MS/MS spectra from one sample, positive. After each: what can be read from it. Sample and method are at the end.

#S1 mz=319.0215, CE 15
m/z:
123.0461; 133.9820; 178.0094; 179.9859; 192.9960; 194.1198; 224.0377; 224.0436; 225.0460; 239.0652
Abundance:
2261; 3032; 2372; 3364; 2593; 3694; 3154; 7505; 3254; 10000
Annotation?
Mass differences fit SO3 to 239.0652. Observed at 287 s.

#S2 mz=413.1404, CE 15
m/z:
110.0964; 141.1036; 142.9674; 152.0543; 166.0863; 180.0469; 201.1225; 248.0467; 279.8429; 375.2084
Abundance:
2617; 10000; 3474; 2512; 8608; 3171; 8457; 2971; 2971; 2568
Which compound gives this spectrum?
Low-mass fragments fit 141.1036 C7H13N2O+, 110.0964 C7H12N+. The spectrum may be mixed. Observed at 291 s.

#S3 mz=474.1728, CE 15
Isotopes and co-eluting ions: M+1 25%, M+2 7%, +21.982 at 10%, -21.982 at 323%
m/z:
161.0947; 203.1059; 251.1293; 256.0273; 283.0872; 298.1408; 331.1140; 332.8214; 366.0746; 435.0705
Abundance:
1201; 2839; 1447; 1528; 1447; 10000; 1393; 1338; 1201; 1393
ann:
C9H14NaO+; -; C14H19O4+; -; -; C16H21NNaO3+; C16H20NaO6+; -; -; -
What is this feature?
C22H29NNaO9+; most likely C22H29NO9 as [M+Na]+. No structure assigned. Likely class: Organooxygen compounds. Another ion of the same compound would help confirm this. Estimated probability 0.87. Observed at 292 s.

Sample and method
Acquired on: Waters SYNAPT G2-S
